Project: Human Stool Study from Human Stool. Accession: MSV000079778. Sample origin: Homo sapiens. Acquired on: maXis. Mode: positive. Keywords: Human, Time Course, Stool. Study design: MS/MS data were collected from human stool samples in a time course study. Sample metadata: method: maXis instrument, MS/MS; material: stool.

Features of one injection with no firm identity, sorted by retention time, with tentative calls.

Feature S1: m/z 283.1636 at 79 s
101.061 8 C5H9O2+
110.055 5
120.079 4 C8H10N+
130.061 4
136.042 4
137.109 4 C8H13N2+
140.065 3
146.056 4
150.084 3
155.049 4 C11H7O+
157.096 4 C7H13N2O2+
165.101 4 C9H13N2O+
170.090 4
176.062 4
177.097 4
181.097 6 C9H13N2O2+
183.111 64 C9H15N2O2+
184.117 6
193.099 4 C10H13N2O2+
198.107 4
204.064 4
211.130 4
221.133 3
265.149 5
266.090 4
268.123 4
281.145 4
283.162 100 C14H23N2O4+ precursor
Interpretation: Tentative composition C14H23N2O4+. Another ion of the same compound would help confirm this.

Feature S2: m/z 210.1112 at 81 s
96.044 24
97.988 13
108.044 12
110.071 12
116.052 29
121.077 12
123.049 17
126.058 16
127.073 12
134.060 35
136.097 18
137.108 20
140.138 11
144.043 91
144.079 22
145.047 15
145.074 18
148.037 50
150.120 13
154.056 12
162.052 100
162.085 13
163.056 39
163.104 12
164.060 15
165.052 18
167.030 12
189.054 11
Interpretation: Tentative composition C11H16NO3+. This scan alone may not settle the call. Some main peaks are unassigned, so the spectrum may be mixed.

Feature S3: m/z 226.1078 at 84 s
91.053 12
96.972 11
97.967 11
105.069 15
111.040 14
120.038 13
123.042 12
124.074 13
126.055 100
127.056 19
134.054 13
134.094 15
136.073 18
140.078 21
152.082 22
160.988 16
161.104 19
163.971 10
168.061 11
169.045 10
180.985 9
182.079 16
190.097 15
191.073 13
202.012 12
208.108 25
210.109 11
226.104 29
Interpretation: Candidate ion formulas, none certain: C11H16NO4+ 0.23.

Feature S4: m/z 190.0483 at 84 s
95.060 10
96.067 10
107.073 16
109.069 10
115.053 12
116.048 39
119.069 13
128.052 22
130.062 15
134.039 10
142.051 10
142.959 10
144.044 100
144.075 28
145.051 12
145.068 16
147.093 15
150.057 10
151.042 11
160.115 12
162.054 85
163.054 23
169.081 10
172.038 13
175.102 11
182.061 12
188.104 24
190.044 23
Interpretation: Tentative composition C10H8NO3+.

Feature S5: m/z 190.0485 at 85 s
89.039 8 C7H5+
91.054 11 C7H7+
106.061 6
107.017 6
108.081 7
115.054 10 C9H7+
116.049 24 C8H6N+
118.065 9 C8H8N+
119.061 6
128.049 17 C9H6N+
132.065 9
132.080 6
135.069 6
140.051 6
143.074 11
144.043 63 C9H6NO+
144.078 9
145.044 8
147.098 7
148.188 7
151.982 7
154.032 6
162.055 100 C9H8NO2+
163.056 12
172.036 9
186.069 7
188.107 19
190.050 26 C10H8NO3+ precursor
Interpretation: Ion C10H8NO3+, likely [M+H]+ of C10H7NO3; structure open.
Structure candidates for C10H7NO3 [M+H]+, most likely first: Kynurenic acid, O=C(O)c1cc(=O)c2ccccc2[nH]1, p=0.11; 8-hydroxy-2-quinolinecarboxylic acid, O=C(O)c1ccc2cccc(O)c2n1, p=0.03; something else, p=0.86

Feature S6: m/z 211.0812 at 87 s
103.056 8
110.070 9 C5H8N3+
111.043 14
118.067 9
123.041 9
125.062 13
126.065 41 C5H8N3O+
127.048 9
132.040 8 C3H6N3O3+
134.059 12
137.046 10 C5H5N4O+
138.032 14
139.036 69
140.046 14 C5H6N3O2+
142.061 10 C5H8N3O2+
145.043 12
148.109 11
151.058 14
152.068 9
153.051 17
154.061 74 C6H8N3O2+
155.063 14
163.084 16
166.049 12
196.057 85
197.060 18
209.119 8
211.081 100 C8H11N4O3+ precursor
Interpretation: Tentative composition C8H11N4O3+.

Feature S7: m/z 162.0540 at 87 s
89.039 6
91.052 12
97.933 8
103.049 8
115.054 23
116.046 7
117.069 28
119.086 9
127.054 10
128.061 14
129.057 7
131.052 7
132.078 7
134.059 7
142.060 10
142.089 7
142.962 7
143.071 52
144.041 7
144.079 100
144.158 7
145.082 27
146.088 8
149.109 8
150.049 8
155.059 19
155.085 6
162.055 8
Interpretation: Tentative composition C9H8NO2+. This scan alone may not settle the call. Some main peaks are unassigned, so the spectrum may be mixed.

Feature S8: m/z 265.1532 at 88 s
96.044 8 C5H6NO+
97.971 9
103.054 21 C8H7+
105.034 13 C7H5O+
111.048 10
120.081 100 C8H10N+
121.084 20
125.076 8
129.069 8 C10H9+
130.065 8 C9H8N+
134.059 8 C8H8NO+
136.039 9 C7H6NO2+
148.076 18 C9H10NO+
149.057 11
162.059 10
176.066 15
176.101 8
190.071 11
203.077 14
203.125 12
204.066 9
205.070 10
217.098 8 C12H13N2O2+
230.070 8
233.079 9
246.091 12
247.145 11 C14H19N2O2+
265.152 18 C14H21N2O3+ precursor
Interpretation: Ion C14H21N2O3+, likely [M+H]+ of C14H20N2O3; structure open. Likely class: Carboxylic acids and derivatives.

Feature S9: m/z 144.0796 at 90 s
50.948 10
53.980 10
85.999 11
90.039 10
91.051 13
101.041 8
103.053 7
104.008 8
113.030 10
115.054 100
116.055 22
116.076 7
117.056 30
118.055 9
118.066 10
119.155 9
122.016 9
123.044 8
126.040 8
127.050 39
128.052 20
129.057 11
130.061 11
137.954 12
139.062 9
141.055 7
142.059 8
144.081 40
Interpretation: Tentative composition C10H10N+.

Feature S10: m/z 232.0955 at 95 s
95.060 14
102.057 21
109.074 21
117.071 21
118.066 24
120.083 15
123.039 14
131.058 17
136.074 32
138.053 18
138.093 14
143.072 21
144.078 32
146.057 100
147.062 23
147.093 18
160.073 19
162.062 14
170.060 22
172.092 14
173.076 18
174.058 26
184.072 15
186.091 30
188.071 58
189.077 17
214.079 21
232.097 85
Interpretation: Tentative composition C13H14NO3+. This scan alone may not settle the call. Some main peaks are unassigned, so the spectrum may be mixed.

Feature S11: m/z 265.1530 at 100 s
84.060 6
96.046 5 C5H6NO+
103.053 33 C8H7+
108.079 7 C7H10N+
110.071 6
120.080 100 C8H10N+
121.085 6
122.058 6 C7H8NO+
130.059 7
134.057 7
144.082 6 C10H10N+
148.074 9 C9H10NO+
148.113 5 C10H14N+
161.109 8
162.088 5
166.060 6
166.087 10 C9H12NO2+
175.089 7
203.077 6
218.065 7
218.097 9
219.067 6
219.150 7 C13H19N2O+
221.127 12 C12H17N2O2+
229.097 5
231.073 10
246.095 5
248.133 6
Interpretation: Ion C14H21N2O3+, likely [M+H]+ of C14H20N2O3; structure open. Likely class: Carboxylic acids and derivatives.

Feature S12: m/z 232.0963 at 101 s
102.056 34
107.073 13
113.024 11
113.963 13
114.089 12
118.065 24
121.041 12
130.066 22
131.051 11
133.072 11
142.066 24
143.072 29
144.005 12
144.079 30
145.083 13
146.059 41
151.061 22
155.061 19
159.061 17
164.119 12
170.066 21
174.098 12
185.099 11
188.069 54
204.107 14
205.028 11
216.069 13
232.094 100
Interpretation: Tentative composition C13H14NO3+.

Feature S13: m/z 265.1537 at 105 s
96.044 5 C5H6NO+
103.055 22 C8H7+
118.065 4 C8H8N+
119.067 5
120.080 100 C8H10N+
121.085 14
125.063 5
129.100 5
130.069 6
133.058 5
143.072 5 C7H11O3+
146.061 5 C9H8NO+
148.072 4
149.077 4
154.050 5 C7H8NO3+
162.088 8
166.096 5
172.080 6
174.095 5
176.075 5
185.064 5
188.070 6 C11H10NO2+
189.137 5 C12H17N2+
202.092 4
218.090 4
219.119 4
221.127 14 C12H17N2O2+
248.131 5 C14H18NO3+
Interpretation: Ion C14H21N2O3+, likely [M+H]+ of C14H20N2O3; structure open. Likely class: Carboxylic acids and derivatives.

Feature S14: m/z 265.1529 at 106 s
91.053 4 C7H7+
95.012 4 C5H3O2+
103.055 13 C8H7+
110.071 4
118.065 6 C8H8N+
120.080 100 C8H10N+
121.083 14
122.090 5
136.070 5
147.067 4
149.045 4
150.051 5
151.029 4
153.073 4
161.064 6
176.070 4 C10H10NO2+
176.116 7
177.061 5
177.107 4
184.076 5 C12H10NO+
190.087 5 C11H12NO2+
208.986 4
220.127 4
221.128 20 C12H17N2O2+
225.033 5
239.117 4
246.109 4
247.055 4
Interpretation: Ion C14H21N2O3+, likely [M+H]+ of C14H20N2O3; structure open.

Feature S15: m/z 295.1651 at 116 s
101.061 24 C5H9O2+
119.051 26
120.083 41 C8H10N+
128.064 25
130.066 17 C9H8N+
133.076 47 C8H9N2+
134.058 22
136.074 48 C8H10NO+
139.127 22
150.117 18
165.100 22
167.085 28 C13H11+
175.086 17 C10H11N2O+
177.105 31
180.068 20
189.062 19
191.117 25 C11H15N2O+
192.110 19
195.112 100 C10H15N2O2+
197.127 23 C10H17N2O2+
205.096 17 C11H13N2O2+
205.139 26
217.096 24 C12H13N2O2+
224.112 25
230.120 22 C14H16NO2+
237.124 20 C12H17N2O3+
293.150 25
295.164 86 C15H23N2O4+ precursor
Interpretation: Ion C15H23N2O4+, likely [M+H]+ of C15H22N2O4; structure open. This scan alone may not settle the call.

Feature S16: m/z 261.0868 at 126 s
107.049 5 C7H7O+
115.054 6 C9H7+
118.063 4 C8H8N+
118.087 5
130.063 6 C9H8N+
132.083 5
140.046 4
141.065 4 C6H9N2O2+
142.066 32 C10H8N+
143.069 8
144.084 7
145.077 5 C9H9N2+
146.058 8
159.089 4
170.059 100 C11H8NO+
171.064 10
171.088 4
172.078 4
174.068 4
182.063 4
188.071 32 C11H10NO2+
189.072 7
199.132 5
200.072 5 C12H10NO2+
202.074 4
214.086 4
242.123 4
259.143 4
Interpretation: Tentatively O=C(O)C1Cc2c([nH]c3ccccc23)C(C(=O)O)N1 (C13H12N2O4, [M+H]+).
Structure candidates for C13H12N2O4 [M+H]+, most likely first: O=C(O)C1Cc2c([nH]c3ccccc23)C(C(=O)O)N1, p=0.55; something else, p=0.45

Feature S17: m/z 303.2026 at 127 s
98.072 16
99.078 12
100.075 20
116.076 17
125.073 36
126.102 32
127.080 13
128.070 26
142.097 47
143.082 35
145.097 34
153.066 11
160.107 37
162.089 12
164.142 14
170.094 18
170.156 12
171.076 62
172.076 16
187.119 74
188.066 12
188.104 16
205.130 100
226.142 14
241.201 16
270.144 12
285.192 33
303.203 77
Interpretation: Candidate ion formulas, none certain: C13H27N4O4+ 0.72. If right, neutral C13H26N4O4, [M+H]+. Under C13H27N4O4+: fragments: 285.192 C13H25N4O3+, 241.201 C12H25N4O+, 226.142 C12H20NO3+, 205.130 C7H17N4O3+, 188.066 C6H10N3O4+, 187.119 C7H15N4O2+, 171.076 C7H11N2O3+, 164.142 C11H18N+, 160.107 C6H14N3O2+, 153.066 C7H9N2O2+, 145.097 C6H13N2O2+, 143.082 C6H11N2O2+, 142.097 C6H12N3O+, 128.070 C6H10NO2+, 126.102 C6H12N3+, 125.073 C6H9N2O+, 100.075 C5H10NO+, 98.072 C4H8N3+. Mass differences fit H2O to 285.192.

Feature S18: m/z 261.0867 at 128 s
107.049 4 C7H7O+
114.026 4
115.055 6 C9H7+
118.067 9 C8H8N+
121.067 4
130.065 4
131.051 4 C9H7O+
132.078 5
141.059 4
142.066 32 C10H8N+
143.073 7
144.078 5
145.076 10 C9H9N2+
146.062 6
155.072 4
156.082 4 C11H10N+
158.086 4
162.056 4
164.069 5 C9H10NO2+
170.060 100 C11H8NO+
171.064 12
185.069 4 C11H9N2O+
188.070 36 C11H10NO2+
202.071 4
215.048 4
243.084 4
255.109 4
259.127 5
Interpretation: Tentatively O=C(O)C1Cc2c([nH]c3ccccc23)C(C(=O)O)N1 (C13H12N2O4, [M+H]+).
Structure candidates for C13H12N2O4 [M+H]+, most likely first: O=C(O)C1Cc2c([nH]c3ccccc23)C(C(=O)O)N1, p=0.55; something else, p=0.45

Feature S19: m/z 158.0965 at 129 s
95.078 9
96.937 7
104.039 9
106.060 11
113.964 17
115.019 7
115.056 24 C9H7+
116.065 12
117.057 24
118.069 8
119.051 12
120.003 11
124.999 9
128.055 9
129.065 9
130.067 21 C9H8N+
131.069 7
136.959 9
138.095 10
141.063 9
142.066 18 C10H8N+
143.072 100
144.076 9
145.016 11
146.057 13
148.000 7
156.082 9
158.097 28 C11H12N+ precursor
Interpretation: Ion C11H12N+, likely [M+H]+ of C11H11N; structure open. This scan alone may not settle the call.
